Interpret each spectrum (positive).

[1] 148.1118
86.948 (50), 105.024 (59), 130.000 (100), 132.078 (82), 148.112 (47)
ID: Ion formula probably C10H14N+. Some main peaks are unassigned, so the spectrum may be mixed. tR 1.1 min.

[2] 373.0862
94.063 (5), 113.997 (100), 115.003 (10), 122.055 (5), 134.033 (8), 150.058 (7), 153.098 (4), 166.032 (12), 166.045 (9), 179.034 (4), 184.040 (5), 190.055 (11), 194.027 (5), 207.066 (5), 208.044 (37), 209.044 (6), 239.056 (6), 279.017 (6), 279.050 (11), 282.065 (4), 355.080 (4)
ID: Ion formula probably C18H17N2O5S+. Another ion of the same compound would help confirm this. tR 2.2 min.

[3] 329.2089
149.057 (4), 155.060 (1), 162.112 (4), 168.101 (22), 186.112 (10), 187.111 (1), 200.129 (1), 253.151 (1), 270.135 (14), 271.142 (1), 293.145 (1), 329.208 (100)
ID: Neutral losses: C3H9N to 270.135. Ion formula probably C16H29N2O5+. tR 2.2 min.
Structure candidates for C16H28N2O5 [M+H]+, most likely first: C[N+](C)(C)CC(CC(=O)[O-])OC(=O)CCC(=O)N1CCCCC1 (in silico) (0.14); other (0.86)

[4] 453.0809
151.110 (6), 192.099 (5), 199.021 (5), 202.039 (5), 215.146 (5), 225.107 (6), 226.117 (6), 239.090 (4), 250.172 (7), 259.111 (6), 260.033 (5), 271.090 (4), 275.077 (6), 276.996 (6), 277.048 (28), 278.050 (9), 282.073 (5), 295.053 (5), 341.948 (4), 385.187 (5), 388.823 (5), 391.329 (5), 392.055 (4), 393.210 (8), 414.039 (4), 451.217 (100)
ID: Neutral losses: C6H8O6 to 277.048. The ion is C21H18NaO10+. Another ion of the same compound would help confirm this. Some main peaks are unassigned, so the spectrum may be mixed. tR 2.5 min.

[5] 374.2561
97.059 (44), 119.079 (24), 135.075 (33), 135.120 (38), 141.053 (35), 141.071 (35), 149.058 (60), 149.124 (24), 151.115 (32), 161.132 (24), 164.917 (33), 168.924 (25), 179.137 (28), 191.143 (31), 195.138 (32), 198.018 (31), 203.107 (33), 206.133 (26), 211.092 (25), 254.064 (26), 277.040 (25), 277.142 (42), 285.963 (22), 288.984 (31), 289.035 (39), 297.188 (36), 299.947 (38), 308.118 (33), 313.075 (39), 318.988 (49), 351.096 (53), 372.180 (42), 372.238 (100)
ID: By mass alone: 161.132 C12H17+, 119.079 C4H11N2O2+. No formula scored well. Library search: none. tR 2.9 min.

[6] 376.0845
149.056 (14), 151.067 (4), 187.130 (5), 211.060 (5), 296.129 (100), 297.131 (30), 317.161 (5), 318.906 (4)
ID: Neutral losses: SO3 to 296.129. The ion is C16H19NNaO6S+. Another ion of the same compound would help confirm this. Some main peaks are unassigned, so the spectrum may be mixed. tR 3.1 min.

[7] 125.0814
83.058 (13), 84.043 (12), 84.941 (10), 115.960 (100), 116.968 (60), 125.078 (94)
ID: Likely inorganic or metal-containing ion. tR 6.0 min.

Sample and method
Organism or sample type: Homo sapiens
Acquired on: maXis
Run details: clinical group: healthy; material: urine
Title: DrugMetabolism
Accession: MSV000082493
